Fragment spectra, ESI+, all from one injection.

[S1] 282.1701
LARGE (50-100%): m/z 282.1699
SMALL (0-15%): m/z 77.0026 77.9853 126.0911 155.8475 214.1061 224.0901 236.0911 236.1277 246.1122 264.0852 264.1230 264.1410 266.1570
Ion formula probably C15H24NO4+. Eluted at 67 s.

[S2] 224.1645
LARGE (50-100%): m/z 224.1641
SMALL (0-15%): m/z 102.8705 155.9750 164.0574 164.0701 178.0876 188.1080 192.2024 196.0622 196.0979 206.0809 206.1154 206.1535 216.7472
Ion formula probably C13H22NO2+. Eluted at 77 s.

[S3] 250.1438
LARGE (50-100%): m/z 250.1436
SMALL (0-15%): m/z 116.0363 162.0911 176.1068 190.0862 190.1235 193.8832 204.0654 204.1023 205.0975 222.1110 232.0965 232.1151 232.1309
Ion formula probably C14H20NO3+. This scan alone may not settle the call. Eluted at 80 s.

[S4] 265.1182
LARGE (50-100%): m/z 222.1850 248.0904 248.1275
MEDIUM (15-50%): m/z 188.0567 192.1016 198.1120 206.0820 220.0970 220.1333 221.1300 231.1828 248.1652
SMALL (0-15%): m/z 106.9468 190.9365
C13H17N2O4+; most likely C13H16N2O4 as [M+H]+. No structure assigned. Much of the strong signal is not assigned to this ion. Eluted at 90 s.

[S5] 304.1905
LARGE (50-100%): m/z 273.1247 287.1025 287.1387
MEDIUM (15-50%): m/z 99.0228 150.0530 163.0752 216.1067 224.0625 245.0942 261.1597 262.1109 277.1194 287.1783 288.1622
Ion formula probably C18H26NO3+. This ion alone may not settle the call. Much of the strong signal is not assigned to this ion. Eluted at 95 s.

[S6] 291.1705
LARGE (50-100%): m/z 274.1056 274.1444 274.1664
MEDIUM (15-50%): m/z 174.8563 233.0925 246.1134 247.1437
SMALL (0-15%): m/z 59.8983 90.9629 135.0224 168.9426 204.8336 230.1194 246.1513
Composition C16H23N2O3+; not identified further. Eluted at 113 s.

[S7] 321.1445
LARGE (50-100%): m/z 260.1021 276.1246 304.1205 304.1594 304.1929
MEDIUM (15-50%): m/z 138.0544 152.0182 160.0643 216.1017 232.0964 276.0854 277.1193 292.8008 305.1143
Ion formula probably C16H21N2O5+. Eluted at 122 s.

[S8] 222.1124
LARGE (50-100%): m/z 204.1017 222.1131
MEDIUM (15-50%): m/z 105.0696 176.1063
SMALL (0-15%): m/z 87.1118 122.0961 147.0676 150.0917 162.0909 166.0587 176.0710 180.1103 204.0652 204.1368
C12H16NO3+; most likely C12H15NO3 as [M+H]+. No structure assigned. Estimated probability 0.88. Eluted at 133 s.
Peak formulas, by exact mass: 105.0696: C8H9+ (C4H7NO3 lost); 150.0917: C9H12NO+ (C3H4O2 lost); 162.0909: C10H12NO+ (C2H4O2 lost); 176.0710: C10H10NO2+ (C2H6O lost); 176.1063: C11H14NO+ (CH2O2 lost); 204.1017: C12H14NO2+ (H2O lost); 222.1131: C12H16NO3+ precursor

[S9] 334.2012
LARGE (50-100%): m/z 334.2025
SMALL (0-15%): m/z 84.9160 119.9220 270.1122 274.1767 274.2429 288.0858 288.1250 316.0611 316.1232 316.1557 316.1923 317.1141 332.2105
Ion formula probably C19H28NO4+. Eluted at 171 s.

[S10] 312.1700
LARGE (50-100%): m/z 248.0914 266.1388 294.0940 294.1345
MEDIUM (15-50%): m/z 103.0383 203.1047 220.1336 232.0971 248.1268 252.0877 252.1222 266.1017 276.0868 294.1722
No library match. No formula scored well. Eluted at 180 s.

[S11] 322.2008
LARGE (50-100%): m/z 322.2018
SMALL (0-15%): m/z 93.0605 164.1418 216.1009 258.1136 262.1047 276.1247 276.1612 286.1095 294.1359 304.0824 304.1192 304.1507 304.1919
Ion formula probably C18H28NO4+. Eluted at 190 s.

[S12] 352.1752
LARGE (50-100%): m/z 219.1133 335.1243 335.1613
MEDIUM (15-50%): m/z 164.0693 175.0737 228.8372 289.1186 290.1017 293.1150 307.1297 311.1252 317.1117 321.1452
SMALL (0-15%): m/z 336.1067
Ion formula probably C18H26NO6+. Much of the strong signal is not assigned to this ion. Eluted at 190 s.

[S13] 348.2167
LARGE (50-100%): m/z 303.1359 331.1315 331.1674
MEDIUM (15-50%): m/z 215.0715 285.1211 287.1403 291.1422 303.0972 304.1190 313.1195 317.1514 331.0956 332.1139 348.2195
Ion formula probably C20H30NO4+. Much of the strong signal is not assigned to this ion. Eluted at 198 s.

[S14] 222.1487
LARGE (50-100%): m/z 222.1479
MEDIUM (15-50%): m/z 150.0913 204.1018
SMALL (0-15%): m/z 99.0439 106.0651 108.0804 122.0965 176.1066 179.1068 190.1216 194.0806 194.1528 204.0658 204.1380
Composition C13H20NO2+; not identified further. Estimated probability 1.00. Eluted at 206 s.
Peak formulas, by exact mass: 99.0439: C5H7O2+ (C8H13N lost); 106.0651: C7H8N+ (C6H12O2 lost); 108.0804: C7H10N+ (C6H10O2 lost); 122.0965: C8H12N+ (C5H8O2 lost); 150.0913: C9H12NO+ (C4H8O lost); 176.1066: C11H14NO+ (C2H6O lost); 179.1068: C11H15O2+ (C2H5N lost); 190.1216: C12H16NO+ (CH4O lost); 194.1528: C12H20NO+ (CO lost); 204.1380: C13H18NO+ (H2O lost); 222.1479: C13H20NO2+ precursor

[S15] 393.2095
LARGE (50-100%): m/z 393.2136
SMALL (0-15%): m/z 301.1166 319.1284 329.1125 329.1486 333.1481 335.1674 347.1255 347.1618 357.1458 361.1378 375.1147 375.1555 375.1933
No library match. No formula scored well. Eluted at 255 s.

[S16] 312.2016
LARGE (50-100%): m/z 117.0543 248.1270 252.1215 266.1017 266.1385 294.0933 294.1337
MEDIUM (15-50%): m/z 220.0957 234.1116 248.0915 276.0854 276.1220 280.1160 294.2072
Composition C13H30NO7+; not identified further. This scan alone may not settle the call. Eluted at 270 s.

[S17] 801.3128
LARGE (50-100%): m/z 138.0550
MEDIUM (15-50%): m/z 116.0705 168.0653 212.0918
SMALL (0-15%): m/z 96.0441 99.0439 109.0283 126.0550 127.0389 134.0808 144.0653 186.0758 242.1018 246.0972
Ion formula probably C32H53N2O21+. Estimated probability 0.65. Eluted at 274 s.
Peak formulas, by exact mass: 96.0441: C5H6NO+; 99.0439: C5H7O2+; 109.0283: C6H5O2+; 116.0705: C5H10NO2+; 126.0550: C6H8NO2+; 127.0389: C6H7O3+; 134.0808: C5H12NO3+; 138.0550: C7H8NO2+; 144.0653: C6H10NO3+; 168.0653: C8H10NO3+; 186.0758: C8H12NO4+; 212.0918: C10H14NO4+; 242.1018: C11H16NO5+; 246.0972: C10H16NO6+

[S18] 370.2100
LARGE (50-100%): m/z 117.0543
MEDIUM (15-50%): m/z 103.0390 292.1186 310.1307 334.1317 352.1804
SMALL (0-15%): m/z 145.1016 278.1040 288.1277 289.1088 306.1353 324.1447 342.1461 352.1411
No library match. No formula scored well. By mass alone: 117.0543 C5H9O3+, 103.0390 C4H7O3+. Eluted at 294 s.

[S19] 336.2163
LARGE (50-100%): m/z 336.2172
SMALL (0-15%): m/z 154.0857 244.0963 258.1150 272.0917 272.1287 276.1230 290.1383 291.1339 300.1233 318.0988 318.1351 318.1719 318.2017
Probably not a sample metabolite as such: calcium adduct ion, CaC13H34N3O4+. Estimated probability 0.58. Eluted at 303 s.

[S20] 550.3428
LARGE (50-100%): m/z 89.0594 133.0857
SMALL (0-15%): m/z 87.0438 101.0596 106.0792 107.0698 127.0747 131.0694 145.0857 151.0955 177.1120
Tentatively OCCOCCOCCOCC(COCCOCCO)(COCCOCCO)COCCOCCO or a related isomer (C23H48O13, [M+NH4]+). Estimated probability 0.52. Eluted at 365 s.
Peak formulas, by exact mass: 87.0438: C4H7O2+; 89.0594: C4H9O2+; 101.0596: C5H9O2+; 107.0698: C4H11O3+; 133.0857: C6H13O3+; 145.0857: C7H13O3+; 177.1120: C8H17O4+

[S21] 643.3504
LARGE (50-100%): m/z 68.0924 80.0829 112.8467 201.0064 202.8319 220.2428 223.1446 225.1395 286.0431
Composition C27H56NaO15+; not identified further. This ion alone may not settle the call. Eluted at 405 s.

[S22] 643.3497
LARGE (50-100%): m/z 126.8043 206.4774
Composition C27H56NaO15+; not identified further. This ion alone may not settle the call. Eluted at 407 s.

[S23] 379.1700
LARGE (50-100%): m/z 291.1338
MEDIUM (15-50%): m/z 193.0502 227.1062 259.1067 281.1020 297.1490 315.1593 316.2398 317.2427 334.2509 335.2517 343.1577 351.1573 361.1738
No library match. No formula scored well. Eluted at 540 s.

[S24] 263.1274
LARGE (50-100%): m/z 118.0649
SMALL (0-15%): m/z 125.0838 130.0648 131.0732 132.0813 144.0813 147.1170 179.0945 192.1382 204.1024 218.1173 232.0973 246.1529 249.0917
Ion formula probably C15H19O4+. This spectrum alone may not be enough to confirm it. Much of the strong signal is not assigned to this ion. Eluted at 644 s.

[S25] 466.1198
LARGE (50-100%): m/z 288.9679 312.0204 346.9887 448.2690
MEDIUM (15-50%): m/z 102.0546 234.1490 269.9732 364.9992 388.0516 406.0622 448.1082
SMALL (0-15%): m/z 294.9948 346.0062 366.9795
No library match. No formula scored well. Precursor loses H2O to 448.1082. By mass alone: 102.0546 C4H8NO2+. Eluted at 662 s.

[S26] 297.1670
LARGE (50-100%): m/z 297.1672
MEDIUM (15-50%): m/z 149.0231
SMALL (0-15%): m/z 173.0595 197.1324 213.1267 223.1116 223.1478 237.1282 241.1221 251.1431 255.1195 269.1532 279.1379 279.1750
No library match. No formula scored well. Precursor loses C3H6 to 255.1195. Eluted at 831 s.

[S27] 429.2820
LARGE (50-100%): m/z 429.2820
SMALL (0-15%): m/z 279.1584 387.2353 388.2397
Ion formula probably C21H42NaO7+. Estimated probability 0.57. Eluted at 906 s.
Peak formulas, by exact mass: 387.2353: C18H36NaO7+ (C3H6 lost); 429.2820: C21H42NaO7+ precursor

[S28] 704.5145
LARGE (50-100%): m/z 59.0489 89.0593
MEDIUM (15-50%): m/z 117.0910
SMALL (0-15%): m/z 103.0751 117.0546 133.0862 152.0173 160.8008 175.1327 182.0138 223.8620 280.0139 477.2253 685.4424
Ion formula probably C34H74NO13+. This spectrum alone may not be enough to confirm it. Estimated probability 0.62. Eluted at 932 s.
Candidates for C34H70O13 [M+NH4]+, with the chance of each: CCCCCCCCCCOCCOCCOCCOCCOCCOCCOCCOCCOCCOCCOCCOCCO, p=0.29; other, p=0.71
Peak formulas, by exact mass: 59.0489: C3H7O+; 89.0593: C4H9O2+; 103.0751: C5H11O2+; 117.0546: C5H9O3+; 117.0910: C6H13O2+; 133.0862: C6H13O3+; 175.1327: C9H19O3+

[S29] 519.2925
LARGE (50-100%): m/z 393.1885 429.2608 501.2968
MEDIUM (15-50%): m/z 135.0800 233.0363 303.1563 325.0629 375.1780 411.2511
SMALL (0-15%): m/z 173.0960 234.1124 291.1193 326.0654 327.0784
Ion formula probably C27H44NaO8+. Estimated probability 0.57. Eluted at 1105 s.
Peak formulas, by exact mass: 135.0800: C9H11O+; 173.0960: C12H13O+; 291.1193: C14H20NaO5+; 303.1563: C16H24NaO4+; 375.1780: C19H28NaO6+ (C8H16O2 lost); 393.1885: C19H30NaO7+ (C8H14O lost); 411.2511: C24H36NaO4+ (C3H8O4 lost); 429.2608: C24H38NaO5+ (C3H6O3 lost)

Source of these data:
Source given for the study: environmental samples
MS platform: Q Exactive
Preparation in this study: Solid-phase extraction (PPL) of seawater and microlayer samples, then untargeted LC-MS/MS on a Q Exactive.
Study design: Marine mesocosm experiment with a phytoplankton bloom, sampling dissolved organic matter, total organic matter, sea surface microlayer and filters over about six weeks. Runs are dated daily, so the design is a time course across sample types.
This injection: extract: solid-phase extraction (PPL); setting: seaspray mesocosm; material: total organic matter
Dataset: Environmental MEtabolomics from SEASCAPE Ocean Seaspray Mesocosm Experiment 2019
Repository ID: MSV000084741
